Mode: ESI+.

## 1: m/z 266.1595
(111.082 9)
(131.824 8)
(147.083 9)
(157.087 18)
(175.045 8)
(175.097 16) C8H15O4+ (C3H9NO2 lost)
(176.098 11)
(186.858 9)
(188.083 9)
(205.118 8)
(207.105 9)
(213.114 39) C11H17O4+ (2 H2O + NH3 lost)
(214.115 8)
(231.123 100) C11H19O5+ (H2O + NH3 lost)
(232.123 9)
(244.030 9)
(245.050 8)
(249.134 15) C11H21O6+ (NH3 lost)
Annotation: A weak lead: MG 8:1;O2, C11H20O6, [M+NH4]+. This scan alone may not settle the call. Confidence 0.79. Observed at 162 s.

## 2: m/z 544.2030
(127.070 21)
(131.043 27)
(135.044 24) C8H7O2+
(167.079 23)
(172.060 24) C7H10NO4+
(181.049 100) C9H9O4+
(209.052 23)
(249.087 24)
(269.076 25)
(272.123 27)
(283.150 24) C22H19+
(293.172 28) C17H25O4+
(343.098 30)
(454.064 30)
(457.553 28)
(470.136 26)
(496.243 33)
(508.007 22)
Annotation: Tentative composition C24H34NO13+. Confidence 0.57. Observed at 163 s.

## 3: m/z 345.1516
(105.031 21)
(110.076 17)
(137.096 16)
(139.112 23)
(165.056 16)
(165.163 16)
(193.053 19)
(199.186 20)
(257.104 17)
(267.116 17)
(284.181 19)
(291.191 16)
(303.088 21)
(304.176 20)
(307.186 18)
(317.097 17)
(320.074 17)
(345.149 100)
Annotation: Tentative composition C14H26NaO8+. This ion alone may not settle the call. Some main peaks are unassigned, so the spectrum may be mixed. Observed at 164 s.

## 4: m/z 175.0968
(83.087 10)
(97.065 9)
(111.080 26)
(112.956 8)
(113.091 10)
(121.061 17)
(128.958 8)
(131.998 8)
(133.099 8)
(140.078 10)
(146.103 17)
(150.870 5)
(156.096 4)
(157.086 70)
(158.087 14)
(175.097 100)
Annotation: Likely formula C8H14O4 ([M+H]+, ion C8H15O4+). Observed at 165 s.

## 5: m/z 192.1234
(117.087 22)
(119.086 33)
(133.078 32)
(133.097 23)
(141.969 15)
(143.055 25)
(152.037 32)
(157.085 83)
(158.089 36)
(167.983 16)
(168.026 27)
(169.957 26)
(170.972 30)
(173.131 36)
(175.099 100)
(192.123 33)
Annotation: Tentative composition C8H18NO4+. This scan alone may not settle the call. Some main peaks are unassigned, so the spectrum may be mixed. Observed at 165 s.

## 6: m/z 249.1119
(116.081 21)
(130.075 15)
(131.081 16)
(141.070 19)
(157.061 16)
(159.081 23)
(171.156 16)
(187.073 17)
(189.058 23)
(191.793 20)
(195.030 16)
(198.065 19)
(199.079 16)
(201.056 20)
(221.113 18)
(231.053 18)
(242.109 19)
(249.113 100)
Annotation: By mass alone: 141.070 C11H9+, 116.081 C4H10N3O+. Observed at 165 s.

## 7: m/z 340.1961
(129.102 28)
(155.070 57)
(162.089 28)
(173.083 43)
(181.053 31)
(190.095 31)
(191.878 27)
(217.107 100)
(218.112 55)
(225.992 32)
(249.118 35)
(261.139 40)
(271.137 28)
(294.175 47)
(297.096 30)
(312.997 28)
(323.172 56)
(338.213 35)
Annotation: Tentative composition C14H30NO8+. Some main peaks are unassigned, so the spectrum may be mixed. Observed at 166 s.

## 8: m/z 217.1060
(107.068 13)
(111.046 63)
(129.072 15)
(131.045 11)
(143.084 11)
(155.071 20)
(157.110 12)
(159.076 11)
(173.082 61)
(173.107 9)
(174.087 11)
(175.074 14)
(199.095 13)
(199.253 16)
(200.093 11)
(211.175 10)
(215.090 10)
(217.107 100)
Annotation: Composition C10H17O5+; not identified further. This scan alone may not settle the call. Observed at 168 s.

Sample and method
Organism: Homo sapiens
Mass spectrometer: maXis
Treatment: common beauty products applied
Time: week 6.5
Method: C18 positive ESI, maXis Q-TOF
Clinical group: healthy
Material: skin swab, Face
Study: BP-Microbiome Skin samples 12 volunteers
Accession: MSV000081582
